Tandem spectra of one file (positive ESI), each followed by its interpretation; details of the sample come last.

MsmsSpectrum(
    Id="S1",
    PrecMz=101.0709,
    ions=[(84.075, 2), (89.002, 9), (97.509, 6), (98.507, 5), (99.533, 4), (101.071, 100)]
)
Ion formula probably C4H9N2O+. This scan alone may not settle the call. It comes off at 598 s.

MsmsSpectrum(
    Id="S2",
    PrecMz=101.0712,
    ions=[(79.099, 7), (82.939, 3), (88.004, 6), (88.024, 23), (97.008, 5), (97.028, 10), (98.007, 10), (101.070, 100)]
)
Ion formula probably C4H9N2O+. It comes off at 516 s.

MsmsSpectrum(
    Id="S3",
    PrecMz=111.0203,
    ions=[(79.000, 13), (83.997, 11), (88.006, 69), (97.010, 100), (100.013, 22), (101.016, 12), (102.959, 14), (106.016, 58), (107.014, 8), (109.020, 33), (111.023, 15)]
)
Ion formula probably C2H8O3P+. This scan alone may not settle the call. Much of the strong signal is not assigned to this ion. It comes off at 593 s.

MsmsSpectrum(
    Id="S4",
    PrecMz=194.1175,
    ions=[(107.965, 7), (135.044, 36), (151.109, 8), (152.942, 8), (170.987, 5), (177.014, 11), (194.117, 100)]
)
Ion formula probably C11H16NO2+. It comes off at 501 s.

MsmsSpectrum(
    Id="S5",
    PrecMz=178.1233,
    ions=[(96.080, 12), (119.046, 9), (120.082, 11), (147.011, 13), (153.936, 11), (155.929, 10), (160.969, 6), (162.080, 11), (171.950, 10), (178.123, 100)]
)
Ion formula probably C11H16NO+. This scan alone may not settle the call. It comes off at 578 s.

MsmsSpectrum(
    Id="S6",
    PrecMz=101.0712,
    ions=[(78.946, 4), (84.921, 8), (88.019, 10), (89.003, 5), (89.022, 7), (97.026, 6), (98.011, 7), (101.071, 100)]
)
Ion formula probably C4H9N2O+. It comes off at 538 s.

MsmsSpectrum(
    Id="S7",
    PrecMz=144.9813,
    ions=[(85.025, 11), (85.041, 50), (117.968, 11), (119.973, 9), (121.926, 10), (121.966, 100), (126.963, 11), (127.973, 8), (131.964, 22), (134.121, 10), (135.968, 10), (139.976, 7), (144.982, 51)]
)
Ion formula probably C2H7ClO3P+. This scan alone may not settle the call. Much of the strong signal is not assigned to this ion. It comes off at 579 s.

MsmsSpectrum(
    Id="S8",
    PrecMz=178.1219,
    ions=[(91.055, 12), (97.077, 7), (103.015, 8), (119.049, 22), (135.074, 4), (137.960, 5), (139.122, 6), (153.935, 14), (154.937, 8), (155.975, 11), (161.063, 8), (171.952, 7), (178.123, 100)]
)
Ion formula probably C11H16NO+. It comes off at 545 s.

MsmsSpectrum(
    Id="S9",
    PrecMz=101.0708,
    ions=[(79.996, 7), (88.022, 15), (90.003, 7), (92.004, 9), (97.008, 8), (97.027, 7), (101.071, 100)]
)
Ion formula probably C4H9N2O+. It comes off at 575 s.

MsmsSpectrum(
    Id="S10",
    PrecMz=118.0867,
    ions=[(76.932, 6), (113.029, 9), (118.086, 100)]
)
Ion formula probably C5H12NO2+. It comes off at 492 s.

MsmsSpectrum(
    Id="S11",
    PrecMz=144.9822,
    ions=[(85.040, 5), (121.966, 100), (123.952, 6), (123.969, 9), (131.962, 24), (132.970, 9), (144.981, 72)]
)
Likely inorganic or metal-containing ion. It comes off at 606 s.

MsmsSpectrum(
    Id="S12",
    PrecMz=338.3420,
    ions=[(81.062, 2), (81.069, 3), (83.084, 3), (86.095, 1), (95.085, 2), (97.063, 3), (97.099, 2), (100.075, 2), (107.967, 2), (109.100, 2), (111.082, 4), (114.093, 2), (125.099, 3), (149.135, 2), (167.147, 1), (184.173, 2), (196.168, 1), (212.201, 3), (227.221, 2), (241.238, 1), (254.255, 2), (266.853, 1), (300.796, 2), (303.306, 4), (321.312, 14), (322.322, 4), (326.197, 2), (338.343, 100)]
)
Likely the lipid FA 22:1 amide (C22H43NO, [M+H]+). It comes off at 564 s.
Peaks: 338.343 = C22H44NO+ precursor | 321.312 = C22H41O+ loss of NH3 | 303.306 = C22H39+ loss of H2O + NH3 | 212.201 = C13H26NO+ | 196.168 = C12H22NO+ | 109.100 = C8H13+ | 100.075 = C5H10NO+ | 95.085 = C7H11+ | 86.095 = C5H12N+ | 83.084 = C6H11+ | 81.069 = C6H9+

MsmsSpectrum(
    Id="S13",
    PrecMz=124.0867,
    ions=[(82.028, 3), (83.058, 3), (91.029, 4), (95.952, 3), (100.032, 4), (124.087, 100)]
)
Ion formula probably C6H10N3+. It comes off at 534 s.

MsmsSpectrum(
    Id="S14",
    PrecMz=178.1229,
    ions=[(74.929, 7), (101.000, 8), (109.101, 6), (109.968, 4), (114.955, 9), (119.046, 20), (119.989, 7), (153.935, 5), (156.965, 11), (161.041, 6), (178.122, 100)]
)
Composition C11H16NO+; not identified further. This scan alone may not settle the call. It comes off at 514 s.

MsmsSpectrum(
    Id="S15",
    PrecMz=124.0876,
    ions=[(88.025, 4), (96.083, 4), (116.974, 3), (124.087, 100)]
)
Ion formula probably C6H10N3+. This scan alone may not settle the call. It comes off at 501 s.

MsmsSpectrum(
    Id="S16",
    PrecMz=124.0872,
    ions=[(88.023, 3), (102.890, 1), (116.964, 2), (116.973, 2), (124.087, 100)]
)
Ion formula probably C6H10N3+. It comes off at 565 s.

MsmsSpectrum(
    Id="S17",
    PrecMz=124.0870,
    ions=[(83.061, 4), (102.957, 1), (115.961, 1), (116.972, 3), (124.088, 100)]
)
Ion formula probably C6H10N3+. This scan alone may not settle the call. It comes off at 599 s.

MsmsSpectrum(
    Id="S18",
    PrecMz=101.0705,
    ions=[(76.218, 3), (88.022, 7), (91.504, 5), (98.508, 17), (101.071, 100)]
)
Ion formula probably C4H9N2O+. This scan alone may not settle the call. It comes off at 552 s.

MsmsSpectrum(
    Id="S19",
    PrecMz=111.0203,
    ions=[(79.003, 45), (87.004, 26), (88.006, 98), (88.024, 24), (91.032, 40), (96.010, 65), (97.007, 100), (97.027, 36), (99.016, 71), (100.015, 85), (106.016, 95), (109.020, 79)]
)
Ion formula probably C2H8O3P+. Much of the strong signal is not assigned to this ion. It comes off at 490 s.

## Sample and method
Source: Mus musculus
Acquired on: maXis
Data set: CalTech murine model autism study
Tags: mouse, autism, fecal, brain, placenta, intestine
Repository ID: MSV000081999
